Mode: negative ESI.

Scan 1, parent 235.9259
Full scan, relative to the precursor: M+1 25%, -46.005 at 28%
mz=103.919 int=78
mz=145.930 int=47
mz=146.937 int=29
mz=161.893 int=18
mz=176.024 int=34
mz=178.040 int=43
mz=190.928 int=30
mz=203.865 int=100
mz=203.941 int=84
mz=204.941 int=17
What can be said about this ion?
Likely inorganic or metal-containing ion. (p = 0.80). RT = 29.4 min Collision energy 21.5.

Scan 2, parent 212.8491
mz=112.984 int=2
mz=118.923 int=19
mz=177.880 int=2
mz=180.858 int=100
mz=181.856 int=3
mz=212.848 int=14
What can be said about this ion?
Likely inorganic or metal-containing ion. (p = 0.80). RT = 29.4 min Collision energy 21.5.

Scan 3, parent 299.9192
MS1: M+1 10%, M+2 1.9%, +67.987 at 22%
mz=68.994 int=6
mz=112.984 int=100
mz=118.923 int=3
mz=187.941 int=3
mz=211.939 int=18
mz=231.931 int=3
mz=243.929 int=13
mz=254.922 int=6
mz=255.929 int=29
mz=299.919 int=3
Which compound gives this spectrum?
Likely inorganic or metal-containing ion. (p = 0.80). RT = 29.3 min Collision energy 21.5.

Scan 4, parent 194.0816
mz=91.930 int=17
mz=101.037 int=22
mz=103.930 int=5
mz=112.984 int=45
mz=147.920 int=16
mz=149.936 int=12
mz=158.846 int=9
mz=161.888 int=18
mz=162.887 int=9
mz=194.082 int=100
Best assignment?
Likely inorganic or metal-containing ion. A better scan would help confirm this. (p = 0.78) The spectrum may be mixed. RT = 29.5 min Collision energy 21.5.

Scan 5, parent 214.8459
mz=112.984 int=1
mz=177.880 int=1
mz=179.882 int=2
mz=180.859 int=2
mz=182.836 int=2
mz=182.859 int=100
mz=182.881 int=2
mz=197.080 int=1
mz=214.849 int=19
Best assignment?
Likely inorganic or metal-containing ion. (p = 0.80) The spectrum may be mixed. RT = 29.3 min Collision energy 21.5.

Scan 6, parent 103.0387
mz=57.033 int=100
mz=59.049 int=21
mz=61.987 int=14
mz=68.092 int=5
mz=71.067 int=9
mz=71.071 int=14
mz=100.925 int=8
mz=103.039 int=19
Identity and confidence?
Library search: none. No formula scored well. Precursor loses CO2 to 59.049, CH2O2 to 57.033. RT = 29.4 min Collision energy 21.5.

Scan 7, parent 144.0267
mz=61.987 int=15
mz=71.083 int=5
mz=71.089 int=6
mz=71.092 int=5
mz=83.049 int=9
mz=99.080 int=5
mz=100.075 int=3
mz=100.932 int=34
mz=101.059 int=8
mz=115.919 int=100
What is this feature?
Likely inorganic or metal-containing ion. (p = 0.80) The spectrum may be mixed. RT = 29.3 min Collision energy 21.5.

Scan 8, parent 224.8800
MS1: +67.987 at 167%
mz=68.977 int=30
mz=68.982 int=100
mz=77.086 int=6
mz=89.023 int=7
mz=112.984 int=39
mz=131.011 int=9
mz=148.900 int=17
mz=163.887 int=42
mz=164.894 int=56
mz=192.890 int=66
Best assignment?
Likely inorganic or metal-containing ion. (p = 0.80). RT = 29.4 min Collision energy 21.5.

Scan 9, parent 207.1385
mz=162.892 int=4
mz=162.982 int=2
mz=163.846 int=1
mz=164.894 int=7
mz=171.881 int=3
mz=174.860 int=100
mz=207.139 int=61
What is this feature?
Likely inorganic or metal-containing ion. (p = 0.80) The spectrum may be mixed. RT = 29.5 min Collision energy 21.5.

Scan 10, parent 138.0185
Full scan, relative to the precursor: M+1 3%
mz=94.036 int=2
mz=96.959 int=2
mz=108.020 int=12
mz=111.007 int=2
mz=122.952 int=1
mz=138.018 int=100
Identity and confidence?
Likely inorganic or metal-containing ion. A better scan would help confirm this. (p = 0.78). RT = 29.3 min Collision energy 21.5.

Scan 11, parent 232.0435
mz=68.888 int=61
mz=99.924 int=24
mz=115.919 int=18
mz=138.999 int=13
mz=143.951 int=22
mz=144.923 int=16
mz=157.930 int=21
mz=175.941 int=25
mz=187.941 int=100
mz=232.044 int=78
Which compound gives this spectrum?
Likely inorganic or metal-containing ion. (p = 0.80) The spectrum may be mixed. RT = 29.3 min Collision energy 21.5.

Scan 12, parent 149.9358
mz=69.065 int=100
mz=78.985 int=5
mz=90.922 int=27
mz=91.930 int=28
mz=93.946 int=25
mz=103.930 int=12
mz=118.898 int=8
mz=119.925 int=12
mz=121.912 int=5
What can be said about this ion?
Likely inorganic or metal-containing ion. (p = 0.80). RT = 29.4 min Collision energy 21.5.

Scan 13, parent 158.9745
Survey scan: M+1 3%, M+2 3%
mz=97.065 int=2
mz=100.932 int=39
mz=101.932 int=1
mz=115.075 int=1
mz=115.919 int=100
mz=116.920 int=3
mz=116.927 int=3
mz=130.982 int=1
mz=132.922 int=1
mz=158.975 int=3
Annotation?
Likely inorganic or metal-containing ion. (p = 0.80). RT = 29.3 min Collision energy 21.5.

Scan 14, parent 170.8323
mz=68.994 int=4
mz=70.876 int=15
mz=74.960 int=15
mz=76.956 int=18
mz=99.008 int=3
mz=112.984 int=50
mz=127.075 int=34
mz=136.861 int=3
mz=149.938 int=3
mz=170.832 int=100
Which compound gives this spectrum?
Likely inorganic or metal-containing ion. (p = 0.80) The spectrum may be mixed. RT = 29.4 min Collision energy 21.5.

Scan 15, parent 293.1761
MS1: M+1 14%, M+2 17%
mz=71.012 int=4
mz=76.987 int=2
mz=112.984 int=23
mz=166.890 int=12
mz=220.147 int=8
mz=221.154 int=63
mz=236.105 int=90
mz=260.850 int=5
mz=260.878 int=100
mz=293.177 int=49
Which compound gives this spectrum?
C17H25O4-; most likely C17H26O4 as [M-H]-. No structure assigned. A better scan would help confirm this. (p = 0.86). RT = 29.4 min Collision energy 21.5.
Annotated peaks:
- 221.154 C14H21O2- (C3H4O2 lost)
- 236.105 C13H16O4-•
- 293.177 C17H25O4- (precursor)

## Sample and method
Organism or sample type: Solanum lycopersicum
Instrument: Thermo Q Exactive Plus Orbitrap
Study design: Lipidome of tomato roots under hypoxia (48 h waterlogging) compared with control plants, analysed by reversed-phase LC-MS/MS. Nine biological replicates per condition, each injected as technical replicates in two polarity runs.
Sample metadata: extract: isopropanol/chloroform/methanol lipid extraction; material: roots; strain: Moneymaker; method: C30 reversed phase, negative mode; treatment: hypoxia (48 h waterlogging)
Study: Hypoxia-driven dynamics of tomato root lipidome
